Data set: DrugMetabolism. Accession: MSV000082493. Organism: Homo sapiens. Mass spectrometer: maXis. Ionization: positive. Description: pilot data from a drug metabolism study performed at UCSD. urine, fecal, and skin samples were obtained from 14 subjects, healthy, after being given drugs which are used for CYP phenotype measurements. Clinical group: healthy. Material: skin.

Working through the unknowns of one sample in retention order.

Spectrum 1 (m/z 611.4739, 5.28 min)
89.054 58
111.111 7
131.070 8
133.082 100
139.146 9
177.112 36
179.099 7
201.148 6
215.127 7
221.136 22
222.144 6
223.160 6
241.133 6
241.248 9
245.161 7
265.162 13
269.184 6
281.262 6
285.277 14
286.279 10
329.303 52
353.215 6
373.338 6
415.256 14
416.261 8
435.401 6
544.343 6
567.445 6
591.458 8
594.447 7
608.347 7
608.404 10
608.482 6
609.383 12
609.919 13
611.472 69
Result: Ion C32H67O10+, likely [M+H]+ of C32H66O10; structure open.

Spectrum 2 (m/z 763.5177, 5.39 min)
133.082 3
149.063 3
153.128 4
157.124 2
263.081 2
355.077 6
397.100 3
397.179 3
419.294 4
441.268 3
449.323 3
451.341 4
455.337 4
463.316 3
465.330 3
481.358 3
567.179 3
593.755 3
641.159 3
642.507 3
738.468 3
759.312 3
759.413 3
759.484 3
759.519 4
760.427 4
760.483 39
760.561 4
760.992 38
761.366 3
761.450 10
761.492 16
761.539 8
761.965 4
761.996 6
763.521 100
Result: Ion formula probably C42H77NaO8P+. Another ion of the same compound would help confirm this.

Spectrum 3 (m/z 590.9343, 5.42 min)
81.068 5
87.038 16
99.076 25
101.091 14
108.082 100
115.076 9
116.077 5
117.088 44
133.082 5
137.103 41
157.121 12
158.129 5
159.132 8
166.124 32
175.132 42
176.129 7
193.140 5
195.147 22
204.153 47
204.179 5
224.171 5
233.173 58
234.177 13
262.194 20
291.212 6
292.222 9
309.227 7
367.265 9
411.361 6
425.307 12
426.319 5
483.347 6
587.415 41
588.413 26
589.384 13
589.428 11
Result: Low-mass fragments fit 115.076 C6H11O2+, 108.082 C7H10N+. No confident formula. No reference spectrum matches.

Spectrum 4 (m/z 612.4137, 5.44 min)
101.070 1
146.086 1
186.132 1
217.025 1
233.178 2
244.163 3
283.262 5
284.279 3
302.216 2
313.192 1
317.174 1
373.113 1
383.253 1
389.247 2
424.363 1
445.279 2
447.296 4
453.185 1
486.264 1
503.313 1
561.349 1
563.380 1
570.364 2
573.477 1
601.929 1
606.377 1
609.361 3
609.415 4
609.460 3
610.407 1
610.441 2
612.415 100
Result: Neutral losses: C3H6 to 570.364. Low-mass fragments fit 101.070 C4H9N2O+. No confident formula. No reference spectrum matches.

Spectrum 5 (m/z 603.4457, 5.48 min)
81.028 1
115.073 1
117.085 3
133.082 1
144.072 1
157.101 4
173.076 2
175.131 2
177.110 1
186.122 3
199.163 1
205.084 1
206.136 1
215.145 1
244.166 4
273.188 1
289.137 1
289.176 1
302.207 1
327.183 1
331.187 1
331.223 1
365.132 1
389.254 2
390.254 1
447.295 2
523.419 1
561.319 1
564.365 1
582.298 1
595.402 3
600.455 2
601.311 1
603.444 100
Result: The ion is C31H64NaO9+. Another ion of the same compound would help confirm this.

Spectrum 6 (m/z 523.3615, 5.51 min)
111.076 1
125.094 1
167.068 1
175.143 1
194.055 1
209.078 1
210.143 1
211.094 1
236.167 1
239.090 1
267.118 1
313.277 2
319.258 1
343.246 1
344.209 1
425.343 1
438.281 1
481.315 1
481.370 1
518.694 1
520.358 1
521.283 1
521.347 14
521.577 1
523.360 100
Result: Ion formula probably C28H52NaO7+. A better scan would help confirm this.

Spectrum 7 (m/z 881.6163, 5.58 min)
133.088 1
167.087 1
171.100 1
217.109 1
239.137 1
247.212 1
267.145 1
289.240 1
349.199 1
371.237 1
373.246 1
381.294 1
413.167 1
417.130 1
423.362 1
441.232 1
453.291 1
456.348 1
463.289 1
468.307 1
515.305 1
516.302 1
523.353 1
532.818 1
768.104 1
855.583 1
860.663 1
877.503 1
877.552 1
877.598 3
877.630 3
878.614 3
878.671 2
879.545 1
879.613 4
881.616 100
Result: Ion formula probably C44H90NaO15+. Another ion of the same compound would help confirm this.

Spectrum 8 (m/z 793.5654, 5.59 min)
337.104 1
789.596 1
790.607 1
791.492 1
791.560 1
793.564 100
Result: Ion formula probably C44H83NaO8P+. Another ion of the same compound would help confirm this.
